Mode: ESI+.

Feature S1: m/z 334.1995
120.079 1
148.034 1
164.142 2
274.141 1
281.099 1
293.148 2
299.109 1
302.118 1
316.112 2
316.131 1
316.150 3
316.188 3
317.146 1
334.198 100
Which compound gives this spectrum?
Precursor loses H2O to 316.188. Small ions: 164.142 C11H18N+. Retention 152 s.

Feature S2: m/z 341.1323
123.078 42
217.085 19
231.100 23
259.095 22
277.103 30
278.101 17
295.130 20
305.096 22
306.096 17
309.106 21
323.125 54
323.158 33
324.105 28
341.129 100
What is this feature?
Precursor loses NH3 to 324.105, CH4O to 309.106, H2O + NH3 to 306.096. Retention 153 s.

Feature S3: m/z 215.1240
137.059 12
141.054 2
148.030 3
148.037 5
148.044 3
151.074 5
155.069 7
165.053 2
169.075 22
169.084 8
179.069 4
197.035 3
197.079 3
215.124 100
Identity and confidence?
Small ions: 155.069 C8H11O3+, 141.054 C7H9O3+. Retention 160 s.

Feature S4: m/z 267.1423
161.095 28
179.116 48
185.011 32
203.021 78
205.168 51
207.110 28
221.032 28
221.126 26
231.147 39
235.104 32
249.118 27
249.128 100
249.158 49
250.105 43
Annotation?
Ion formula probably C11H23O7+. Retention 163 s.

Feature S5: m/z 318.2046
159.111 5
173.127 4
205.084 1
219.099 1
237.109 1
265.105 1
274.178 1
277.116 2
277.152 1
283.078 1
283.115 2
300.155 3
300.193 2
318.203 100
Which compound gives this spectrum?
Ion formula probably C19H28NO3+. Retention 164 s.

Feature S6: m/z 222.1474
148.039 5
148.075 6 C9H10NO+ (C4H10O lost)
150.090 10 C9H12NO+ (C4H8O lost)
162.090 12 C10H12NO+ (C3H8O lost)
162.126 17 C11H16N+ (C2H4O2 lost)
176.069 10
176.106 11 C11H14NO+ (C2H6O lost)
176.142 6 C12H18N+ (CH2O2 lost)
190.085 14
190.121 23 C12H16NO+ (CH4O lost)
194.116 11 C11H16NO2+ (C2H4 lost)
204.100 22
204.137 17 C13H18NO+ (H2O lost)
222.147 100 C13H20NO2+ (precursor)
Which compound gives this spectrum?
Ion formula probably C13H20NO2+. Retention 175 s.

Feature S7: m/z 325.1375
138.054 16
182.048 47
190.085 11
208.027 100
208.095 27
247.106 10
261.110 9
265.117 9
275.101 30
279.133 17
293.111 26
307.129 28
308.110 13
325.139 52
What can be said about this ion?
Precursor loses NH3 to 308.110, CH4O to 293.111. Small ions: 138.054 C7H8NO2+. Retention 180 s.

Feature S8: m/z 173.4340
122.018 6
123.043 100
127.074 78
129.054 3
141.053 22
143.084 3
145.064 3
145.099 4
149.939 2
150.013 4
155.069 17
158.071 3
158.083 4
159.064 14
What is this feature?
Not annotated. Retention 183 s.

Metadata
Listed for the study as a whole: Synechococcus, environmental samples
MS platform: Orbitrap Fusion
Preparation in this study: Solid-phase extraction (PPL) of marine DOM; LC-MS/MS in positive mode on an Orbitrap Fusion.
Method: positive mode MS2, Orbitrap Fusion
Material: marine DOM (PPL extract)
Title: DOM Interlab-LCMS 2021 - lab20
Keywords: DOM, Inter-Lab study
